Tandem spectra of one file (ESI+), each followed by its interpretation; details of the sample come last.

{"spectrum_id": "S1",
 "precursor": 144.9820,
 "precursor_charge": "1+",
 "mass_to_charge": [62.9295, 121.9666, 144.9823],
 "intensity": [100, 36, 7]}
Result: Reads as inorganic or metal-containing ion. Estimated probability 0.65. RT 7.9 min. Energy setting: 53.

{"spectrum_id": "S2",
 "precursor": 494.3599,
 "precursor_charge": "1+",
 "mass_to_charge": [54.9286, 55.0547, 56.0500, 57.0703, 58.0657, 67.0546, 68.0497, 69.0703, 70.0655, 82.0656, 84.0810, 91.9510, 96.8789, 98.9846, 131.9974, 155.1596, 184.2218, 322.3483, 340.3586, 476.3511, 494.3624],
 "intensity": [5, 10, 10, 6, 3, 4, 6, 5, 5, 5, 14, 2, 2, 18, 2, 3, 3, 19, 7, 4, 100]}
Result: Losses from the precursor: H2O to 476.3511. Best ion formula, uncertain: C25H53NO6P+. The call may need more than this one scan. Estimated probability 0.57. RT 7.8 min. Energy setting: 53.

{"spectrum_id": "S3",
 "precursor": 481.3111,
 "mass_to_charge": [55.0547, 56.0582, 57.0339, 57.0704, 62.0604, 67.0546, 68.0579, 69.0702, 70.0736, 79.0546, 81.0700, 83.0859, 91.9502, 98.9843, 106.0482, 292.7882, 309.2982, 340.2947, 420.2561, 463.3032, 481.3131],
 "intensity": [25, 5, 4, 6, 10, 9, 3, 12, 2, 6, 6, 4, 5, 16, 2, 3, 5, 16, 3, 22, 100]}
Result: Losses from the precursor: H2O to 463.3032, C2H8NO4P to 340.2947. Tentatively the lipid LPE 18:1 (C23H46NO7P, [M+H]+). What was isolated is the M+1 isotope of that ion. Estimated probability 0.52. RT 8.0 min. Energy setting: 53.

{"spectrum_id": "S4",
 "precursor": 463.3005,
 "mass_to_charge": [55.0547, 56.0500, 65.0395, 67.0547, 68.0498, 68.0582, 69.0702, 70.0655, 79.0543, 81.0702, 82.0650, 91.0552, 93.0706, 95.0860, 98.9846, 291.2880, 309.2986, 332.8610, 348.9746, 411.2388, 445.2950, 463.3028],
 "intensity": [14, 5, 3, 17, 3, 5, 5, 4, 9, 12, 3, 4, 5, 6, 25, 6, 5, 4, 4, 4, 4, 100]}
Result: Best ion formula, uncertain: C22H43N2O8+. Class: Fatty Acyls. Another ion of the same compound would help confirm this. Estimated probability 0.89. RT 7.9 min. Energy setting: 53.

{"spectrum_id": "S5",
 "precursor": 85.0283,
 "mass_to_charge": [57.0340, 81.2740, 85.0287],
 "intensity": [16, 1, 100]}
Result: Losses from the precursor: CO to 57.0340. Composition C4H5O2+; not identified further. This scan alone may not settle the call. Estimated probability 0.98. RT 8.0 min. Energy setting: 53.
Possible structures for C4H4O2 [M+H]+ (probability): 2(5H)-Furanone, O=C1C=CCO1: 0.13; 3-methylcyclopropane-1,2-dione, CC1C(=O)C1=O: 0.05; not listed: 0.82

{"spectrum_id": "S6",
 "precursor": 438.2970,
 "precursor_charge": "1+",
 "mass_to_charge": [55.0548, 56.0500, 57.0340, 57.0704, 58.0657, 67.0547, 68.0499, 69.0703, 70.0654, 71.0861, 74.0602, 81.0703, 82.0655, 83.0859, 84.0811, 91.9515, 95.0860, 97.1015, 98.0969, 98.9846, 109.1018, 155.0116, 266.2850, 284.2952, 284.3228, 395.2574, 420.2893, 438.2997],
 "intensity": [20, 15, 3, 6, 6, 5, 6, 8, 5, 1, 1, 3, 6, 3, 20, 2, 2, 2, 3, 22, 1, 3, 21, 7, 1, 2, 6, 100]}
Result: Losses from the precursor: H2O to 420.2893. Tentatively the lipid LPE O-16:1 (C21H44NO6P, [M+H]+). Estimated probability 0.80. RT 7.9 min. Energy setting: 53.

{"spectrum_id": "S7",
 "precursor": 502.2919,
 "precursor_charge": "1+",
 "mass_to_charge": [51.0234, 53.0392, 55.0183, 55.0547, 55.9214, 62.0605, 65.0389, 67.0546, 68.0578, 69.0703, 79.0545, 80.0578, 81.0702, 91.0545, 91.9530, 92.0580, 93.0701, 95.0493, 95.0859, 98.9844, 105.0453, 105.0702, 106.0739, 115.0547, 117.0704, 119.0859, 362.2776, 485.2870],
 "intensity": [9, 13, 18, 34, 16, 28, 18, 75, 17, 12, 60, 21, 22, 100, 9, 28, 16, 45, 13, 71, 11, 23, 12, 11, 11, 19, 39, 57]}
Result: Tentatively the lipid LPE 18:1 (C23H46NO7P, [M+Na]+). Another ion of the same compound would help confirm this. Estimated probability 0.50. RT 8.0 min. Energy setting: 53.

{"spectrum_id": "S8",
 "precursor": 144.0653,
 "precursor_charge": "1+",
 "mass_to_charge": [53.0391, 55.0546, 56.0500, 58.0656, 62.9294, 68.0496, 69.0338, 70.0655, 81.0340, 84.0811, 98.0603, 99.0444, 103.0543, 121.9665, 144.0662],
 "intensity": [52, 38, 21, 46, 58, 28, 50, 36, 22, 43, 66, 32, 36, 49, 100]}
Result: Losses from the precursor: CH2O2 to 98.0603, C2H2O3 to 70.0655, C2H5NO2 to 69.0338, C3H2O3 to 58.0656. Best ion formula, uncertain: C6H10NO3+. Estimated probability 0.66. RT 7.7 min. Energy setting: 53.

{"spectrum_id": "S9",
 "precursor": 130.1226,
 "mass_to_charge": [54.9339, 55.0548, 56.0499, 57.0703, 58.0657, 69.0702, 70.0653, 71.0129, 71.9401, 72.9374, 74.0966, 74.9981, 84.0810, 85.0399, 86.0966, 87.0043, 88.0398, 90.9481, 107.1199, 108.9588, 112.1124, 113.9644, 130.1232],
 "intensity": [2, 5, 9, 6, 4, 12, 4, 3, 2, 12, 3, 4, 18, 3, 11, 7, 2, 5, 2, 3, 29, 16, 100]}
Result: Losses from the precursor: H2O to 112.1124, C2H6O to 84.0810. Likely OCCN1CCCCC1 (C7H15NO, [M+H]+). Class: Piperidines. Estimated probability 0.76. The spectrum may be mixed. RT 7.8 min. Energy setting: 53.
Possible structures for C7H15NO [M+H]+ (probability): OCCN1CCCCC1: 0.76; not listed: 0.24

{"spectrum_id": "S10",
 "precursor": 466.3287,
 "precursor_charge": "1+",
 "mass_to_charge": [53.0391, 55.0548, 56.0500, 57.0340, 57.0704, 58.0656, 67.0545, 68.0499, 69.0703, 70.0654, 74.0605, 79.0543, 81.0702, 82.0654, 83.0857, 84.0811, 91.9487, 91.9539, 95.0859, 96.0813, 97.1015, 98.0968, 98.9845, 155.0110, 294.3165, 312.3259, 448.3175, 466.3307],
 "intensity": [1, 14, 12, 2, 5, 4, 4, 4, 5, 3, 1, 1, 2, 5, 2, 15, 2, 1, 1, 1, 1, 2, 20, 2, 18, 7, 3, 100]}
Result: Probably LPE O-18:1, C23H48NO6P, as [M+H]+. Estimated probability 0.80. RT 7.8 min. Energy setting: 53.

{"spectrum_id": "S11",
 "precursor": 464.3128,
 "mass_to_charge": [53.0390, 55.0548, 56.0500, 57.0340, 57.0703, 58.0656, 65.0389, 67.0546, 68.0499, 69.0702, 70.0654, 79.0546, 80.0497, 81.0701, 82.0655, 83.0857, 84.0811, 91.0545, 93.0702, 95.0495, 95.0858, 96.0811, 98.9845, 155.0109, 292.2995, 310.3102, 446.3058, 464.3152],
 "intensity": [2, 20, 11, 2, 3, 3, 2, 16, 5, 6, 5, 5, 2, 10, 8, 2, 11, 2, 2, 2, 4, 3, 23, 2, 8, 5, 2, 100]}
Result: Tentatively the lipid LPE O-18:2 (C23H46NO6P, [M+H]+). Estimated probability 0.67. RT 7.8 min. Energy setting: 53.

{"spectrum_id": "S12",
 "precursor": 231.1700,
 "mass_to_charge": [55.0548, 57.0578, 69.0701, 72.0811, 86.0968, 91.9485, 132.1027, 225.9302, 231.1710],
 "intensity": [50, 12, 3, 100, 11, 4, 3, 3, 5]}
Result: [M+H]+ of C11H22N2O3; a weak lead is Valylleucine, CC(C)CC(NC(=O)C(N)C(C)C)C(=O)O or something close to it. Class: Carboxylic acids and derivatives. Estimated probability 0.60. RT 7.9 min. Energy setting: 53.
Possible structures for C11H22N2O3 [M+H]+ (probability): Valylleucine, CC(C)CC(NC(=O)C(N)C(C)C)C(=O)O: 0.60; ValylIsoleucine, CCC(C)C(NC(=O)C(N)C(C)C)C(=O)O: 0.04; not listed: 0.36

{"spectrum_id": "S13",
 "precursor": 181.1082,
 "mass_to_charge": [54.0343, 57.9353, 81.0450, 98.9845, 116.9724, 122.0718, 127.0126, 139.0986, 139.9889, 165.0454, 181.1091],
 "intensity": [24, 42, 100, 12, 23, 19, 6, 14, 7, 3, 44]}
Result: Losses from the precursor: C2H2O to 139.0986. Main product ions: 139.0986 C6H11N4+, 122.0718 C6H8N3+, 81.0450 C4H5N2+, 54.0343 C3H4N+. [M+H]+ of C8H12N4O; best candidate, uncertain: N-[(4-amino-2-methylpyrimidin-5-yl)methyl]acetamide, CC(=O)NCc1cnc(C)nc1N. Class: Diazines. Estimated probability 0.68. RT 7.8 min. Energy setting: 53.
Possible structures for C8H12N4O [M+H]+ (probability): N-[(4-amino-2-methylpyrimidin-5-yl)methyl]acetamide, CC(=O)NCc1cnc(C)nc1N: 0.68; not listed: 0.32

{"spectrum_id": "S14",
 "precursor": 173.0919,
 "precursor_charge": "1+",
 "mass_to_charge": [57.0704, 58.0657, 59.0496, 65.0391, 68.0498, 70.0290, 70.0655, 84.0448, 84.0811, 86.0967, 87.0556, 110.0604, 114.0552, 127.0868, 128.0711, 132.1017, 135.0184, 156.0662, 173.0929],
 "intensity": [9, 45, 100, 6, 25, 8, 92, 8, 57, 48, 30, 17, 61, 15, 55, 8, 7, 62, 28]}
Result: Losses from the precursor: NH3 to 156.0662, CH3NO to 128.0711, CH2O2 to 127.0868. Peaks explained: 156.0662 C7H10NO3+, 70.0655 C4H8N+, 59.0496 C3H7O+. [M+H]+ of C7H12N2O3; best candidate, uncertain: prop-2-enyl (2S)-2,4-diamino-4-oxobutanoate, C=CCOC(=O)C(N)CC(N)=O. Estimated probability 0.54. RT 7.8 min. Energy setting: 53.
Possible structures for C7H12N2O3 [M+H]+ (probability): prop-2-enyl (2S)-2,4-diamino-4-oxobutanoate, C=CCOC(=O)C(N)CC(N)=O: 0.54; 4-amino-4-oxo-2-(prop-2-enylamino)butanoic acid, C=CCNC(CC(N)=O)C(=O)O: 0.04; not listed: 0.42

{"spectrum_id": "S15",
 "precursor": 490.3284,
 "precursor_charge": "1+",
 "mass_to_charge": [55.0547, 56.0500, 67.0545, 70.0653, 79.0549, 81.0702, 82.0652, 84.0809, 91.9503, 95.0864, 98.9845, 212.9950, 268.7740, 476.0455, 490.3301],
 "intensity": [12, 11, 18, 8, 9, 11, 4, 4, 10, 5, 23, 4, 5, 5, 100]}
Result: Formula candidates: C25H49NO6P+ (score 0.83, explains 81%). If right, neutral C25H48NO6P, [M+H]+. Under C25H49NO6P+: fragments: 98.9845 H4O4P+, 67.0545 C5H7+. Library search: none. RT 7.8 min. Energy setting: 53.

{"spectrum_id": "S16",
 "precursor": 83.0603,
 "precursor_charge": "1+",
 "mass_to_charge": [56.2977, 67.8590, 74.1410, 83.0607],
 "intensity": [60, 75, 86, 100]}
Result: Composition C4H7N2+; not identified further. This scan alone may not settle the call. Much of the strong signal is not assigned to this ion. RT 8.0 min. Energy setting: 53.

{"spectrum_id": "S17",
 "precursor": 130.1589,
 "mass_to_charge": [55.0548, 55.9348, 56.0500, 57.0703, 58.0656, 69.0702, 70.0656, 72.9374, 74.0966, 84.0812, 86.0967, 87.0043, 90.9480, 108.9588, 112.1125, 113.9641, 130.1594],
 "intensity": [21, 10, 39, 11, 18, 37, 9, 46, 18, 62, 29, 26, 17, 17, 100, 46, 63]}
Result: Composition C8H20N+; not identified further. The spectrum may be mixed. RT 7.8 min. Energy setting: 53.

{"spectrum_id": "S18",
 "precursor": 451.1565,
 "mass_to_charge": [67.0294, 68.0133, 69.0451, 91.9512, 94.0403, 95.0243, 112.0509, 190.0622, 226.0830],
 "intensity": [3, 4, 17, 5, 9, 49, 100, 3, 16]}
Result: Best ion formula, uncertain: C18H23N6O8+. Estimated probability 0.84. RT 7.8 min. Energy setting: 53.
Possible structures for C9H11N3O4 [2M+H]+ (probability): Ancitabine, N=c1ccn2c(n1)OC1C(O)C(CO)OC12: 0.30; 3'-deoxy-3',4'-didehydro-cytidine, Nc1ccn(C2OC(CO)=CC2O)c(=O)n1: 0.18; Nc1ccn(C2C=C(O)C(CO)O2)c(=O)n1: 0.10; not listed: 0.42

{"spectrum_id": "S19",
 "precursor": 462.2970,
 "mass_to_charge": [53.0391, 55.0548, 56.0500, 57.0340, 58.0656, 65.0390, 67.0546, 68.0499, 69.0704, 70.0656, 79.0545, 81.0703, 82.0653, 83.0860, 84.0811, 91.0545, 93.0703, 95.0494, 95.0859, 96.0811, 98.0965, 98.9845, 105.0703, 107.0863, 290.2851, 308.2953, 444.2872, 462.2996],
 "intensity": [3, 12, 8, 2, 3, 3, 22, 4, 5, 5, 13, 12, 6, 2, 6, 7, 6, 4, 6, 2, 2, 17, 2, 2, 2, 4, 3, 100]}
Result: Tentatively the lipid LPE 18:1 (C23H46NO7P, [M+H-H2O]+). Another ion of the same compound would help confirm this. Estimated probability 0.55. RT 7.9 min. Energy setting: 53.

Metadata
Organism or sample type: Rattus norvegicus
Mass spectrometer: Thermo Q Exactive Orbitrap
Time: 3 weeks treatment
Health: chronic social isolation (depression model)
Material: serum
Treatment: vehicle (saline)
This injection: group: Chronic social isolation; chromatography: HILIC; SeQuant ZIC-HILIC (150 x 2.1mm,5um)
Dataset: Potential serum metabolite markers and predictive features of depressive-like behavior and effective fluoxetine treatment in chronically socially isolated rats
